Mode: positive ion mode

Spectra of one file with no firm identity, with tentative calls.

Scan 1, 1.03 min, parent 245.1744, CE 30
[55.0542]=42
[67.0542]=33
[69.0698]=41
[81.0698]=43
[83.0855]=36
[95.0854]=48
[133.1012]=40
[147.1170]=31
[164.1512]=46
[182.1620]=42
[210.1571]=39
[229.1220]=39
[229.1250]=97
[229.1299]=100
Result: Ion formula probably C13H25O4+.
Assigned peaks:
  55.0542 C4H7+
  67.0542 C5H7+
  69.0698 C5H9+
  81.0698 C6H9+
  83.0855 C6H11+
  95.0854 C7H11+
  133.1012 C10H13+
  147.1170 C11H15+ (C2H10O4 lost)

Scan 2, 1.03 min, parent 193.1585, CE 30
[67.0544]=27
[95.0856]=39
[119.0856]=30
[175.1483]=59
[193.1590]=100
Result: C13H21O+; most likely C13H20O as [M+H]+. No structure assigned.
Assigned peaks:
  67.0544 C5H7+
  95.0856 C7H11+ (C6H10O lost)
  119.0856 C9H11+ (C4H10O lost)
  175.1483 C13H19+ (H2O lost)
  193.1590 C13H21O+ (precursor)
Candidates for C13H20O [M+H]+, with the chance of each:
  Myrac aldehyde, CC(C)=CCCC1=CCC(C=O)CC1 (0.28)
  4,4,6-trimethyl-2,3,4a,5,8,8a-hexahydronaphthalen-1-one, CC1=CCC2C(=O)CCC(C)(C)C2C1 (0.16)
  2,4-dimethylspiro[5.5]undec-3-en-11-one, CC1=CC(C)CC2(CCCCC2=O)C1 (0.10)
  none of these (0.46)

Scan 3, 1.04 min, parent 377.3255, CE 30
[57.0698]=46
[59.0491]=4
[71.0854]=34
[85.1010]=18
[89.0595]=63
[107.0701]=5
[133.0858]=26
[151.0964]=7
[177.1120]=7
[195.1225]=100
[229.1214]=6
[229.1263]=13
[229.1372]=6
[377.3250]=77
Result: [M+H]+ of C21H44O5; a weak lead is 2-[2-[2-(2-tridecoxyethoxy)ethoxy]ethoxy]ethanol, CCCCCCCCCCCCCOCCOCCOCCOCCO or something close to it.
Assigned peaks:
  57.0698 C4H9+
  59.0491 C3H7O+
  71.0854 C5H11+
  85.1010 C6H13+
  107.0701 C4H11O3+
  151.0964 C6H15O4+
  195.1225 C8H19O5+
  377.3250 C21H45O5+ (precursor)
Candidates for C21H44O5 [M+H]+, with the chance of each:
  2-[2-[2-(2-tridecoxyethoxy)ethoxy]ethoxy]ethanol, CCCCCCCCCCCCCOCCOCCOCCOCCO (0.57)
  none of these (0.43)

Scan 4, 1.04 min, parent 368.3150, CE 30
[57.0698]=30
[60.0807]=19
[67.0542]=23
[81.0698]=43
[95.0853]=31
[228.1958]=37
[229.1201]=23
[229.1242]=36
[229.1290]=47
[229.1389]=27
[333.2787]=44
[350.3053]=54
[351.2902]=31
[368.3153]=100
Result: Ion formula probably C22H42NO3+.
Assigned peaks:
  57.0698 C4H9+
  60.0807 C3H10N+
  67.0542 C5H7+
  81.0698 C6H9+
  95.0853 C7H11+
  228.1958 C13H26NO2+
  333.2787 C22H37O2+ (H2O + NH3 lost)
  350.3053 C22H40NO2+ (H2O lost)
  351.2902 C22H39O3+ (NH3 lost)
  368.3153 C22H42NO3+ (precursor)

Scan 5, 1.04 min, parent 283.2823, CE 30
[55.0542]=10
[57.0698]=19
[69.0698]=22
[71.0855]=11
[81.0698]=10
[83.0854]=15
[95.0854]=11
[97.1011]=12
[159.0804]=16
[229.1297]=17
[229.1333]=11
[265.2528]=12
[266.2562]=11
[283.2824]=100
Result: Mass differences fit NH3 to 266.2562. Low-mass fragments fit 83.0854 C6H11+, 81.0698 C6H9+, 71.0855 C5H11+, 69.0698 C5H9+, 57.0698 C4H9+, 55.0542 C4H7+.

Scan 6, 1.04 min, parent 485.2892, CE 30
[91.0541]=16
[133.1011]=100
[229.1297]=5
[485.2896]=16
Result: [M+H]+ of C29H40O6, probably CCCc1ccc(C2OC(C(O)CO)C3OC(c4ccc(CCC)cc4)OC(CCC)C3O2)cc1.
Assigned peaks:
  91.0541 C7H7+ benzyl/tropylium
  133.1011 C10H13+
  485.2896 C29H41O6+ (precursor)
Candidates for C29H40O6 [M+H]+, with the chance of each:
  CCCc1ccc(C2OC(C(O)CO)C3OC(c4ccc(CCC)cc4)OC(CCC)C3O2)cc1 (0.86)
  none of these (0.14)

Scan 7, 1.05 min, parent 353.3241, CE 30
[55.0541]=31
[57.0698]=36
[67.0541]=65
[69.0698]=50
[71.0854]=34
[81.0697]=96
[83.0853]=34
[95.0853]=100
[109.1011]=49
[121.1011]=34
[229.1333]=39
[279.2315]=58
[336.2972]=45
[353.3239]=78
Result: Tentatively the lipid FA 22:3 (C22H38O2, [M+NH4]+). The selected precursor is its M+1 isotope peak.

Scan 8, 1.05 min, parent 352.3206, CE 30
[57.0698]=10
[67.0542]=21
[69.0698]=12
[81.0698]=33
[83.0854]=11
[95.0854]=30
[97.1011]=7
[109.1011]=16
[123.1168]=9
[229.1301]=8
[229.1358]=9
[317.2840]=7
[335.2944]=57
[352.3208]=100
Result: Tentatively the lipid FA 22:3 (C22H38O2, [M+NH4]+).
Assigned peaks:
  57.0698 C4H9+
  67.0542 C5H7+
  69.0698 C5H9+
  81.0698 C6H9+
  83.0854 C6H11+
  95.0854 C7H11+
  97.1011 C7H13+
  109.1011 C8H13+
  123.1168 C9H15+
  317.2840 C22H37O+ (H2O + NH3 lost)
  335.2944 C22H39O2+ (NH3 lost)
  352.3208 C22H42NO2+ (precursor)
